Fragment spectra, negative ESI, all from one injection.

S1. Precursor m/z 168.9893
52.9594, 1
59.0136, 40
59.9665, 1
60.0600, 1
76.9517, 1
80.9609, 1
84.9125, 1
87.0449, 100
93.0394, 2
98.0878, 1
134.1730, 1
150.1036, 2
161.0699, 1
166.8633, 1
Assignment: No confident match or formula. Eluted at 10.5 min. Collision energy 25.

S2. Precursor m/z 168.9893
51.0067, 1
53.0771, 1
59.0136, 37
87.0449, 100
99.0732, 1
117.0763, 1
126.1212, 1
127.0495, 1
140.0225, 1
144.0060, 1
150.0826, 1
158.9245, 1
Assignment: No annotation. Eluted at 10.5 min. Collision energy 25.

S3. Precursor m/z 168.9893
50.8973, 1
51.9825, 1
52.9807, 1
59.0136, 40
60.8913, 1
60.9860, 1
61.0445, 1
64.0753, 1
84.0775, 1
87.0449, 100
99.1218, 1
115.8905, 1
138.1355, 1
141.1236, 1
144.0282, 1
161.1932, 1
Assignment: No annotation. Eluted at 10.5 min. Collision energy 25.

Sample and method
Species: Mus musculus
Mass spectrometer: Thermo Scientific Orbitrap Fusion
Treatment: water (control)
Time: 2 days
Genotype: wild type
Material: liver
Method: glycerol-3-phosphate analysis with 13C3-G3P standard
Dataset: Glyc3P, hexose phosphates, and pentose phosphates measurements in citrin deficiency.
